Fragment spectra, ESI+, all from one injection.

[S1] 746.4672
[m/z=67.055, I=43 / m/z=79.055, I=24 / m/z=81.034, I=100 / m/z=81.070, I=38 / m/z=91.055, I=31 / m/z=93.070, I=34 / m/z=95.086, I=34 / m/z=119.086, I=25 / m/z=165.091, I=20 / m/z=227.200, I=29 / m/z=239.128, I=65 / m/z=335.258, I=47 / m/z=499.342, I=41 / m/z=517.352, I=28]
Low-mass fragments fit 95.086 C7H11+, 93.070 C7H9+, 91.055 C7H7+, 81.070 C6H9+, 81.034 C5H5O+. No formula scored well. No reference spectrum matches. Energy setting: 27.5.

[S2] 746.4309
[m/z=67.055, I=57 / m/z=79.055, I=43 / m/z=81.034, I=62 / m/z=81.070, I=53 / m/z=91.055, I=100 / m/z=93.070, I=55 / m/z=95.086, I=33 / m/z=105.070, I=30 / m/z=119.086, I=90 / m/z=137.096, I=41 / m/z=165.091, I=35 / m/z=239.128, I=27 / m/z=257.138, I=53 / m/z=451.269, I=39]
Formula candidates: C37H64NO14+, score 0.65. Top candidate: [M+NH4]+ of C37H60O14. Assuming C37H64NO14+: main product ions: 119.086 C9H11+, 91.055 C7H7+, 81.034 C5H5O+, 67.055 C5H7+. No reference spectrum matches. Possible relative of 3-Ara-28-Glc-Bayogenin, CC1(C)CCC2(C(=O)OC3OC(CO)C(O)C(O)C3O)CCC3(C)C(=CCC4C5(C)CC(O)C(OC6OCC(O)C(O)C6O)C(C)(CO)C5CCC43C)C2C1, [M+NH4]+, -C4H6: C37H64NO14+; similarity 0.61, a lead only. Energy setting: 27.5.

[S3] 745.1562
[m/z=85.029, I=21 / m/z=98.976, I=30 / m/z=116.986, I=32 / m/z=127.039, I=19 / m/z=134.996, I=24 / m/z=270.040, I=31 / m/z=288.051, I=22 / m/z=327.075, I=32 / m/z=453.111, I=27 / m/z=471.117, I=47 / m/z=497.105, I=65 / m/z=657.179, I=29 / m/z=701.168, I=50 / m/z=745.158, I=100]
Losses from the precursor: CO2 to 701.168. Low-mass fragments fit 127.039 C6H7O3+, 85.029 C4H5O2+. No formula scored well. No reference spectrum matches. Energy setting: 27.5.

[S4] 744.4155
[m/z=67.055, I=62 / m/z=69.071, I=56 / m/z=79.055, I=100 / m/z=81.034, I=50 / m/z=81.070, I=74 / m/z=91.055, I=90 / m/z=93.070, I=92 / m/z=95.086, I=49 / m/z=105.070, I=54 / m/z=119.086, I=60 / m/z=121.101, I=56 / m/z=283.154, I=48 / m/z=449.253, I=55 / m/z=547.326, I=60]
Low-mass fragments fit 119.086 C9H11+, 93.070 C7H9+, 91.055 C7H7+, 81.070 C6H9+, 79.055 C6H7+. No formula scored well. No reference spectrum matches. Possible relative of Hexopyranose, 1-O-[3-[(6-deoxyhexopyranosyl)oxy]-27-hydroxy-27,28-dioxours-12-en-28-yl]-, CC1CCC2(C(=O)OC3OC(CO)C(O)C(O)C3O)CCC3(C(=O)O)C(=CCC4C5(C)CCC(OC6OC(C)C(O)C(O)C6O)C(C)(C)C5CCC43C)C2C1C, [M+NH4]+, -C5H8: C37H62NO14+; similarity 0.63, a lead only. Energy setting: 27.5.

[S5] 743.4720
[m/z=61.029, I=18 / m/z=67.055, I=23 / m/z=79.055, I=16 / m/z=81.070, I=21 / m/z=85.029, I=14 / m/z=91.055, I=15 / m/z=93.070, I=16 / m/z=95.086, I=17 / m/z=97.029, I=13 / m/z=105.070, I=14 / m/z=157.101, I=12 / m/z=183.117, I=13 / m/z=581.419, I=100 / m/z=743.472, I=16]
Losses from the precursor: C6H10O5 to 581.419. Formula candidates: C43H67O10+, score 0.58. Top candidate: [M+H]+ of C43H66O10. Assuming C43H67O10+: peaks explained: 581.419 C37H57O5+, 81.070 C6H9+, 67.055 C5H7+, 61.029 C2H5O2+. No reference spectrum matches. Energy setting: 27.5.

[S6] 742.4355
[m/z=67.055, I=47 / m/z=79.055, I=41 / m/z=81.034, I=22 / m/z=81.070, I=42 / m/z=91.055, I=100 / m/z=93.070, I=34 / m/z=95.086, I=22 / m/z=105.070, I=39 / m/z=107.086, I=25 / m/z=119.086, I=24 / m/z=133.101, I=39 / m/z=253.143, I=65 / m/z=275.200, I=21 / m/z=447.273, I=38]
Fragments: 253.143 C14H21O4+, 91.055 C7H7+. C38H64NO13+; most likely C38H60O13 as [M+NH4]+. No structure assigned. (p = 0.84). Energy setting: 27.5.

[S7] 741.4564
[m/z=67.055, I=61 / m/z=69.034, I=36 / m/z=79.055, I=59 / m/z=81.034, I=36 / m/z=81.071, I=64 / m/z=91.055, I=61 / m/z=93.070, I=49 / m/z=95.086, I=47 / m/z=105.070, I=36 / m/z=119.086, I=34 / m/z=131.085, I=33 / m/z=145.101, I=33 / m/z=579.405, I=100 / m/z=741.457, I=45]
Losses from the precursor: C6H10O5 to 579.405. Ion formula probably C43H65O10+. (p = 0.59). Energy setting: 27.5.

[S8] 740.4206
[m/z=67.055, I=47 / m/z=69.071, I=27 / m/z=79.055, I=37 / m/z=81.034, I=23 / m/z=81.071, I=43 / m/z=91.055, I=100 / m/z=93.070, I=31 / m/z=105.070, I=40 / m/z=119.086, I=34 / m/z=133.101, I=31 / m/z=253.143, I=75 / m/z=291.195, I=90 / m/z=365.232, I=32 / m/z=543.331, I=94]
Fragment formulas: 543.331 C32H47O7+, 291.195 C18H27O3+, 91.055 C7H7+. C38H62NO13+; most likely C38H58O13 as [M+NH4]+. No structure assigned. (p = 0.76). Energy setting: 27.5.

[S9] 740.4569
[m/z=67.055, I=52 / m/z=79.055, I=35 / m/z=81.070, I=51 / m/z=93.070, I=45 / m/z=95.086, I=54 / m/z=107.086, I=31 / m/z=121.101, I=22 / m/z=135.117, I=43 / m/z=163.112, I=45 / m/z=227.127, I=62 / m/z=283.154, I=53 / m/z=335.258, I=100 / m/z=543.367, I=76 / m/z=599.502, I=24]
Fragment formulas: 543.367 C33H51O6+, 335.258 C21H35O3+, 227.127 C12H19O4+. Ion formula probably C39H66NO12+. (p = 0.64). Energy setting: 27.5.

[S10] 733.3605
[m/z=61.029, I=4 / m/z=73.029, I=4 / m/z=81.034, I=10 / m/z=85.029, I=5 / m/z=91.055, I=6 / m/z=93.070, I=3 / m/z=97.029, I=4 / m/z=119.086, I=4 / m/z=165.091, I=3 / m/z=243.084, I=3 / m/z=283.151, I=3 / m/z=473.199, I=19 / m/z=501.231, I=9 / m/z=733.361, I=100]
Low-mass fragments fit 119.086 C9H11+, 97.029 C5H5O2+, 91.055 C7H7+, 85.029 C4H5O2+, 81.034 C5H5O+. Formula candidates: C30H57N2O18+, score 0.10. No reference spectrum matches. Energy setting: 27.5.

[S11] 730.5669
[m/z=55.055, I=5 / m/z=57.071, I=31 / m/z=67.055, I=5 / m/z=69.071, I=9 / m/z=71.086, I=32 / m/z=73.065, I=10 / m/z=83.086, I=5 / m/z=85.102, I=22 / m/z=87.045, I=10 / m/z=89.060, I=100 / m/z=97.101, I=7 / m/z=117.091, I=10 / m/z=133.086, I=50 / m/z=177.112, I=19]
Ion formula probably C37H80NO12+. (p = 0.58). Energy setting: 27.5.
Ranked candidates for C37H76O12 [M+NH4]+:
- CCCCCCCCCCCCCCCOCCOCCOCCOCCOCCOCCOCCOCCOCCOCCOCCO: 0.50
- none of these: 0.50

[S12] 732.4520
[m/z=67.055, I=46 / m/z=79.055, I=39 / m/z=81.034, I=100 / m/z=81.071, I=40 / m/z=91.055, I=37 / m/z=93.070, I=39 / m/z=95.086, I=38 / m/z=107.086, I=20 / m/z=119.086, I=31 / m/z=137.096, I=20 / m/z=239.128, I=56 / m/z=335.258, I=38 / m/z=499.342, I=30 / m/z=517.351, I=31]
Low-mass fragments fit 119.086 C9H11+, 95.086 C7H11+, 93.070 C7H9+, 91.055 C7H7+, 81.034 C5H5O+. No formula scored well. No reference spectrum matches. Energy setting: 27.5.

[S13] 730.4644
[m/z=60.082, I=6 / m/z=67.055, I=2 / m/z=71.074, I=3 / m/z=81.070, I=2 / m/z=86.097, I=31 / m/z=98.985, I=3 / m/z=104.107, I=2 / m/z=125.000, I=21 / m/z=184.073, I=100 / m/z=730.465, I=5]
Fragment formulas: 184.073 C5H15NO4P+, 125.000 C2H6O4P+, 86.097 C5H12N+. Probably PC 30:4;O2, C38H69NO10P, as [M]+. (p = 0.86). Energy setting: 27.5.

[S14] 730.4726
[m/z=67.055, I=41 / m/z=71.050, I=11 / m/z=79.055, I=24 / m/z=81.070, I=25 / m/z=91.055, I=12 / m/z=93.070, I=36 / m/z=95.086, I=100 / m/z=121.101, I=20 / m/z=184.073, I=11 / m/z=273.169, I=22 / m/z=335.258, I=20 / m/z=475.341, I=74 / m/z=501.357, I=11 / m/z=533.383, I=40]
Assigned ions: 533.383 C32H53O6+, 475.341 C29H47O5+, 95.086 C7H11+, 67.055 C5H7+. C38H68NO12+; most likely C38H64O12 as [M+NH4]+. No structure assigned. (p = 0.72). Energy setting: 27.5.

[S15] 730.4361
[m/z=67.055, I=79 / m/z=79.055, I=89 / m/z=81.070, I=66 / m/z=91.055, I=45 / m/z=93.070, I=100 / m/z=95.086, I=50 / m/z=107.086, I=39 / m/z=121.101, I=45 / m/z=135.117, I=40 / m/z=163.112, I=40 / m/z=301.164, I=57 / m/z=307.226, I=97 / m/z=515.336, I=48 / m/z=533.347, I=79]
Fragment formulas: 307.226 C19H31O3+, 93.070 C7H9+, 79.055 C6H7+, 67.055 C5H7+. C37H64NO13+; most likely C37H60O13 as [M+NH4]+. No structure assigned. (p = 0.82). Energy setting: 27.5.

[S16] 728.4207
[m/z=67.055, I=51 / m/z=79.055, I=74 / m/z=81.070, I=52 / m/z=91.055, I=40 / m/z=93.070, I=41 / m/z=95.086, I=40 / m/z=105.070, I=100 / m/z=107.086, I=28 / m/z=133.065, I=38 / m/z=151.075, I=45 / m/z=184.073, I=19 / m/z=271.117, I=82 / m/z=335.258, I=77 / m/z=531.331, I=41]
C37H62NO13+; most likely C37H58O13 as [M+NH4]+. No structure assigned. (p = 0.78). Energy setting: 27.5.

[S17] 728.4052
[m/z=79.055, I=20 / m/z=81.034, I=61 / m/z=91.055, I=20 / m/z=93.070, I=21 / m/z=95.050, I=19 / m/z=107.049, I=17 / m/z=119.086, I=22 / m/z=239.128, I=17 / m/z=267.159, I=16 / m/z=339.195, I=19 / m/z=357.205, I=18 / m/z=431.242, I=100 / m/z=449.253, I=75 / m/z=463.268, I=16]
Low-mass fragments fit 119.086 C9H11+, 93.070 C7H9+, 91.055 C7H7+, 81.034 C5H5O+, 79.055 C6H7+. No formula scored well. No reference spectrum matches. Energy setting: 27.5.

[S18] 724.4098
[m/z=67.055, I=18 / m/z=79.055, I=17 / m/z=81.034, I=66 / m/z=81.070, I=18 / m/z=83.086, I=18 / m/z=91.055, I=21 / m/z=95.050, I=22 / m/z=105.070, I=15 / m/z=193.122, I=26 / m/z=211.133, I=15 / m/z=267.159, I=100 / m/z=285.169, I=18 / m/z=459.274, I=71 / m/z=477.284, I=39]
Low-mass fragments fit 95.050 C6H7O+, 91.055 C7H7+, 83.086 C6H11+, 81.070 C6H9+, 81.034 C5H5O+. No formula scored well. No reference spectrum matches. Energy setting: 27.5.

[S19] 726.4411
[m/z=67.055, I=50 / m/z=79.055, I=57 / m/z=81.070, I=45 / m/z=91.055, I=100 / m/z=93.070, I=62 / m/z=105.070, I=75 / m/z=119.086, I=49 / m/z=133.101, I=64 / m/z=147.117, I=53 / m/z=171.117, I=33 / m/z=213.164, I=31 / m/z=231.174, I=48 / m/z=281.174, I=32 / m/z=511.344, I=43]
Low-mass fragments fit 133.101 C10H13+, 105.070 C8H9+, 93.070 C7H9+, 91.055 C7H7+, 79.055 C6H7+. No formula scored well. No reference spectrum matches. Energy setting: 27.5.

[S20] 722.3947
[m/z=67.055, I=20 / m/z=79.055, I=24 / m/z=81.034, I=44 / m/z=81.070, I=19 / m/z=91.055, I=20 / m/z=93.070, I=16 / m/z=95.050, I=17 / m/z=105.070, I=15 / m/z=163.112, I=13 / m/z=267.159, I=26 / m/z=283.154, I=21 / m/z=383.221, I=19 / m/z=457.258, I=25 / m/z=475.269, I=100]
Ion formula probably C34H60NO15+. (p = 0.63). Energy setting: 27.5.

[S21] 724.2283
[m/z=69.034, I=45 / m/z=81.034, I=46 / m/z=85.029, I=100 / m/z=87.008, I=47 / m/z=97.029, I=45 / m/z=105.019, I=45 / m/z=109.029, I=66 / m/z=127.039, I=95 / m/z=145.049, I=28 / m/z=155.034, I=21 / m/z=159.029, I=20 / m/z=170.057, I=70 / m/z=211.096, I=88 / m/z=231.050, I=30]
Low-mass fragments fit 127.039 C6H7O3+, 109.029 C6H5O2+, 87.008 C3H3O3+, 85.029 C4H5O2+, 81.034 C5H5O+. Formula candidates: C29H42NO20+, score 0.71. Top candidate: [M+NH4]+ of C29H38O20. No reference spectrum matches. Energy setting: 27.5.

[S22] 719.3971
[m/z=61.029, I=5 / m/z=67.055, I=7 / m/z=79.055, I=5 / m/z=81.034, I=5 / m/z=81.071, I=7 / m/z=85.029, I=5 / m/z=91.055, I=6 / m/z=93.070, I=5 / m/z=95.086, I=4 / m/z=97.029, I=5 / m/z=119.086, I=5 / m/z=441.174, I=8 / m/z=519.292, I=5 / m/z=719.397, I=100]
Low-mass fragments fit 119.086 C9H11+, 97.029 C5H5O2+, 93.070 C7H9+, 91.055 C7H7+, 85.029 C4H5O2+. No formula scored well. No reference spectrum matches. Energy setting: 27.5.

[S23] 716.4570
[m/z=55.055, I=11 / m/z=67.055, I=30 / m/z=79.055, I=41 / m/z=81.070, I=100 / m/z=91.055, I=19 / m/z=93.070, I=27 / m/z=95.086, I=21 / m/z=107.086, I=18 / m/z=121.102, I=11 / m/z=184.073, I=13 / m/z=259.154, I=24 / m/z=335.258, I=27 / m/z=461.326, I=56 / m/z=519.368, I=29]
C37H66NO12+; most likely C37H62O12 as [M+NH4]+. No structure assigned. (p = 0.84). Energy setting: 27.5.

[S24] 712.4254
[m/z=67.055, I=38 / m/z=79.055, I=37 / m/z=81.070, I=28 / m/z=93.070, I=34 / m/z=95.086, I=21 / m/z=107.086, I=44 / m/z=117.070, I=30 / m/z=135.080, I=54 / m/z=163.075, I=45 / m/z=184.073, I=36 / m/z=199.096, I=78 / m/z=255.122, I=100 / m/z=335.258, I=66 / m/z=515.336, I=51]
Low-mass fragments fit 135.080 C9H11O+, 117.070 C9H9+, 107.086 C8H11+, 93.070 C7H9+, 79.055 C6H7+. Formula candidates: C37H62NO12+, score 0.63. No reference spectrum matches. Energy setting: 27.5.

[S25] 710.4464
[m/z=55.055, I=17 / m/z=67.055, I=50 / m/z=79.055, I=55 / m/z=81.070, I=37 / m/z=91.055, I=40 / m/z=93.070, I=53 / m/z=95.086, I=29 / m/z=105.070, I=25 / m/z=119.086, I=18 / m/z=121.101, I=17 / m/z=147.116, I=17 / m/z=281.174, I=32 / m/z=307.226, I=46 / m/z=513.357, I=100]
C38H64NO11+; most likely C38H60O11 as [M+NH4]+. No structure assigned. (p = 0.76). Energy setting: 27.5.

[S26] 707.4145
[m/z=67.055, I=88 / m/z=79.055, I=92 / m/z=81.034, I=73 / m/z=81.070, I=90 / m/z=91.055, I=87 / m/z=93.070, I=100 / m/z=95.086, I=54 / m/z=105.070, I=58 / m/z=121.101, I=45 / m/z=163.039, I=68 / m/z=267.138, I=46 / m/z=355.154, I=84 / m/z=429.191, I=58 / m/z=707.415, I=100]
Low-mass fragments fit 105.070 C8H9+, 95.086 C7H11+, 93.070 C7H9+, 91.055 C7H7+, 81.070 C6H9+. No formula scored well. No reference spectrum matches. Energy setting: 27.5.

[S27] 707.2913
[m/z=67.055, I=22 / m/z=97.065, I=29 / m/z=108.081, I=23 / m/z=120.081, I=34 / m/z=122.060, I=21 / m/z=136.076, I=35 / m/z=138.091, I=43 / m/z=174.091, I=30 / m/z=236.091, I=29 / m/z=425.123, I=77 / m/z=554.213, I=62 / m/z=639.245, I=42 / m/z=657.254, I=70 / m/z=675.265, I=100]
Losses from the precursor: CH4O to 675.265. Low-mass fragments fit 138.091 C8H12NO+, 136.076 C8H10NO+, 120.081 C8H10N+, 108.081 C7H10N+, 97.065 C6H9O+. No formula scored well. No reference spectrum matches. Energy setting: 27.5.

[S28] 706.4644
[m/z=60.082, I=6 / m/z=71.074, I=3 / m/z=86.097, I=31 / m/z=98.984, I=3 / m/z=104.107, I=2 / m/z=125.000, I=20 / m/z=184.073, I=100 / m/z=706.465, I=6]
The ion is C36H69NO10P+. Likely class: Glycerophospholipids. (p = 0.98). Energy setting: 27.5.

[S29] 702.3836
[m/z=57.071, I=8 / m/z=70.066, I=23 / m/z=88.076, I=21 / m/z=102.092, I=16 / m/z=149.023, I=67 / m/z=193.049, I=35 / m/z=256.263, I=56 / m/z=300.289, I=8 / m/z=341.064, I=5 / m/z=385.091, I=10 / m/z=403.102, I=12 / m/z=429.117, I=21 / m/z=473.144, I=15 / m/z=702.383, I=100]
Low-mass fragments fit 149.023 C8H5O3+, 102.092 C5H12NO+, 88.076 C4H10NO+. No formula scored well. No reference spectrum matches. Energy setting: 27.5.

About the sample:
Species named by the depositors: Oenanthe javanica
MS platform: Q Exactive
Study: Reference metabolome of Oenanthe javanica, several tissues, redundant spectra removed
